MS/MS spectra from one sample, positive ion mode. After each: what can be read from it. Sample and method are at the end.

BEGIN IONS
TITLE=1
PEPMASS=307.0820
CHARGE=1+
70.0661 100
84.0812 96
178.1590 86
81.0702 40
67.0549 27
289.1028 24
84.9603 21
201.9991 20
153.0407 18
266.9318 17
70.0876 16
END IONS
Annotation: Low-mass fragments fit 84.0812 C5H10N+, 81.0702 C6H9+, 70.0661 C4H8N+, 67.0549 C5H7+. Retention 3.4 min.

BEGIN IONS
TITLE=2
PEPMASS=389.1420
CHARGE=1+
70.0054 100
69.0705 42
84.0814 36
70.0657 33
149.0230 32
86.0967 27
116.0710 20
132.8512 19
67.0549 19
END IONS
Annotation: Low-mass fragments fit 116.0710 C5H10NO2+, 86.0967 C5H12N+, 84.0814 C5H10N+, 70.0657 C4H8N+, 69.0705 C5H9+, 67.0549 C5H7+. Retention 3.4 min.

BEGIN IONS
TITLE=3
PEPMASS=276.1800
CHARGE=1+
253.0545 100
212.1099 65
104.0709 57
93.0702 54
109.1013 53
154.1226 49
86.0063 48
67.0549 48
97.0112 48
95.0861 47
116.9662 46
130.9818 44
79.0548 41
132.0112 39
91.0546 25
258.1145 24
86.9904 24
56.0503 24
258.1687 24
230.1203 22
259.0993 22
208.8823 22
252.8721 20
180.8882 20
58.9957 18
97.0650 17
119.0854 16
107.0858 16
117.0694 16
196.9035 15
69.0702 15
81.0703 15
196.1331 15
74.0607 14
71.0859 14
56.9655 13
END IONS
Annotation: The ion is C13H26NO5+. This scan alone may not settle the call. Retention 3.4 min.

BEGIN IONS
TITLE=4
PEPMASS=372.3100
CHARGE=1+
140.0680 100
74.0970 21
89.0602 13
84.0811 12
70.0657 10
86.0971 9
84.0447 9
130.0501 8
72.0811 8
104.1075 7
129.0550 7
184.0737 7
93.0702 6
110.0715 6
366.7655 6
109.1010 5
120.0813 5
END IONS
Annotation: Best ion formula, uncertain: C21H42NO4+. Much of the strong signal is not assigned to this ion. Retention 3.4 min.

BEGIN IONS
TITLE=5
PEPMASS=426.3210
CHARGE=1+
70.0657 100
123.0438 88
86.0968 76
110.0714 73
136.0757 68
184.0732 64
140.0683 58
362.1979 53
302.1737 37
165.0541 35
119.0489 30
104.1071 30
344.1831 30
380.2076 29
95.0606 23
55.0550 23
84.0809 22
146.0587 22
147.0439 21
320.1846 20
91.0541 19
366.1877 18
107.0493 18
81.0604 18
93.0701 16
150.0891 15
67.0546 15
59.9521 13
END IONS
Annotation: Low-mass fragments fit 104.1071 C5H14NO+, 95.0606 C5H7N2+, 93.0701 C7H9+, 86.0968 C5H12N+, 84.0809 C5H10N+, 70.0657 C4H8N+, 67.0546 C5H7+, 55.0550 C4H7+. Retention 3.4 min.

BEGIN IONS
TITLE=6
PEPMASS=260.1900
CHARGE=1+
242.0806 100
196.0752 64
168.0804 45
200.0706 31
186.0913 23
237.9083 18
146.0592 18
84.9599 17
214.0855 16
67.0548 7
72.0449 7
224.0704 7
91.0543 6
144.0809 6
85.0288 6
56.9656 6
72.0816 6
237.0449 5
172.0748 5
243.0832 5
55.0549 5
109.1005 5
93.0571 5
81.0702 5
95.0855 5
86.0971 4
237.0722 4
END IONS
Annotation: Low-mass fragments fit 72.0816 C4H10N+, 67.0548 C5H7+, 55.0549 C4H7+. Retention 3.4 min.

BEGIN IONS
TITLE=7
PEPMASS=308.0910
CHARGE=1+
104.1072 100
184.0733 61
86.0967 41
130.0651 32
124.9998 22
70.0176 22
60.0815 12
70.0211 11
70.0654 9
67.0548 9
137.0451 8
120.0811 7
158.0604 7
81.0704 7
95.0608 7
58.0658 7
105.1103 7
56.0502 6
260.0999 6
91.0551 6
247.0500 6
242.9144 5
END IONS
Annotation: Ranked ion formulas (unconfirmed): C13H15ClN5O2+, score 0.28; C10H18N3O6S+, score 0.14. Low-mass fragments fit 120.0811 C8H10N+, 104.1072 C5H14NO+, 95.0608 C5H7N2+, 91.0551 C7H7+, 86.0967 C5H12N+, 81.0704 C6H9+, 70.0654 C4H8N+, 67.0548 C5H7+, 60.0815 C3H10N+, 58.0658 C3H8N+, 56.0502 C3H6N+. Retention 3.3 min.

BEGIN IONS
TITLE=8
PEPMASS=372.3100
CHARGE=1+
89.0601 100
133.0857 47
84.0811 30 C5H10N+
355.2302 26
59.0498 22 C3H7O+
147.1017 18 C7H15O3+
103.0756 17 C5H11O2+
70.0658 16 C4H8N+
87.0450 11 C4H7O2+
72.0814 7 C4H10N+
86.0966 6 C5H12N+
104.1072 6 C5H14NO+
84.0449 6 C4H6NO+
147.1129 6
55.0549 5 C4H7+
191.1272 5 C9H19O4+
130.0857 5 C6H12NO2+
184.0728 5
177.1118 4
130.0646 4 C9H8N+
120.0811 4 C8H10N+
81.0703 4 C6H9+
END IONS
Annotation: Best ion formula, uncertain: C21H42NO4+. Retention 3.4 min.

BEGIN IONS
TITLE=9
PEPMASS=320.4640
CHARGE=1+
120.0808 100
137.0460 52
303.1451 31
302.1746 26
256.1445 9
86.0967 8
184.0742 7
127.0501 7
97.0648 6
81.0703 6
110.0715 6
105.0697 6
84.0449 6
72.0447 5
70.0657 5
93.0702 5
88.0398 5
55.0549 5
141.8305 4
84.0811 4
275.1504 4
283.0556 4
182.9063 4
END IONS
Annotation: Low-mass fragments fit 86.0967 C5H12N+, 84.0449 C4H6NO+, 81.0703 C6H9+, 72.0447 C3H6NO+, 70.0657 C4H8N+. Retention 3.4 min.

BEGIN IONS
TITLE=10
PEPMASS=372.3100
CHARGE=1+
89.0601 100
133.0859 43
84.0812 39 C5H10N+
355.2311 38
59.0498 27 C3H7O+
70.0657 14 C4H8N+
177.1116 14
72.0812 13 C4H10N+
147.1014 13 C7H15O3+
191.1273 10 C9H19O4+
130.0861 9 C6H12NO2+
272.1633 9
103.0756 9 C5H11O2+
87.0442 7 C4H7O2+
147.1129 7
END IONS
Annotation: Best ion formula, uncertain: C21H42NO4+. Retention 3.4 min.

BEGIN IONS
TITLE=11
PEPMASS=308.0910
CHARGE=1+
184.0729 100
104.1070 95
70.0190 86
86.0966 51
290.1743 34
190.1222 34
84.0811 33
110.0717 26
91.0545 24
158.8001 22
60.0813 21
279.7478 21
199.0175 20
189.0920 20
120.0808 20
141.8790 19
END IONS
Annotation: Low-mass fragments fit 104.1070 C5H14NO+, 91.0545 C7H7+, 86.0966 C5H12N+, 84.0811 C5H10N+, 60.0813 C3H10N+. Retention 3.4 min.

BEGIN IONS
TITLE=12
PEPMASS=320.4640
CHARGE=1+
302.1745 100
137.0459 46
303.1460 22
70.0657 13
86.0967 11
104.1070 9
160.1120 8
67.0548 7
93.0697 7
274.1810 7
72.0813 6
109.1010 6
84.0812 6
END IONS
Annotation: Low-mass fragments fit 104.1070 C5H14NO+, 86.0967 C5H12N+, 84.0812 C5H10N+, 72.0813 C4H10N+, 70.0657 C4H8N+, 67.0548 C5H7+. Retention 3.4 min.

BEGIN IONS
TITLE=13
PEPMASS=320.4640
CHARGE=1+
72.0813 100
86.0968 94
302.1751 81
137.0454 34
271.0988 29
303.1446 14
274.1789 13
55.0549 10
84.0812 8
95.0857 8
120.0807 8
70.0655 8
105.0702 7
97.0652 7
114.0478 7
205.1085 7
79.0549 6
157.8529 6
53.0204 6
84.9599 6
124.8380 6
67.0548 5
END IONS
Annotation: Low-mass fragments fit 105.0702 C8H9+, 95.0857 C7H11+, 86.0968 C5H12N+, 84.0812 C5H10N+, 79.0549 C6H7+, 72.0813 C4H10N+, 70.0655 C4H8N+, 55.0549 C4H7+. Retention 3.3 min.

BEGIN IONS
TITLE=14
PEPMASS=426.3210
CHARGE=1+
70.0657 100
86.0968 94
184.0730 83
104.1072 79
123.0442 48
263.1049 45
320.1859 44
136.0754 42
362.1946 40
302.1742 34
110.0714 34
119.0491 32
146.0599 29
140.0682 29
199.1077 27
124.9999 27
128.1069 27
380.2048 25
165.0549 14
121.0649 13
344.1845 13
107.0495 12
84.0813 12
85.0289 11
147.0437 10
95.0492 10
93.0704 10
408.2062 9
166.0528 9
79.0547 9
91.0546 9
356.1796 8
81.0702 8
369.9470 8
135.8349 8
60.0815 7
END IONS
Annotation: Low-mass fragments fit 104.1072 C5H14NO+, 93.0704 C7H9+, 91.0546 C7H7+, 86.0968 C5H12N+, 85.0289 C4H5O2+, 84.0813 C5H10N+, 81.0702 C6H9+, 79.0547 C6H7+, 70.0657 C4H8N+, 60.0815 C3H10N+. Retention 3.3 min.

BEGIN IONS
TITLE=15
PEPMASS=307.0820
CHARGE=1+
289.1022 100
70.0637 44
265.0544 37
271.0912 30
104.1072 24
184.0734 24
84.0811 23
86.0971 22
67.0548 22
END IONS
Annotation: Low-mass fragments fit 104.1072 C5H14NO+, 86.0971 C5H12N+, 84.0811 C5H10N+, 67.0548 C5H7+. Retention 3.4 min.

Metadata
Source: Papio
Instrument: Q Exactive
Preparation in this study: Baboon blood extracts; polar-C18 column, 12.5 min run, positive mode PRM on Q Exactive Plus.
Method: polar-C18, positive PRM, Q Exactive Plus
Material: blood
Dataset: Massive UTEP BB Pos PRM 04192019
MassIVE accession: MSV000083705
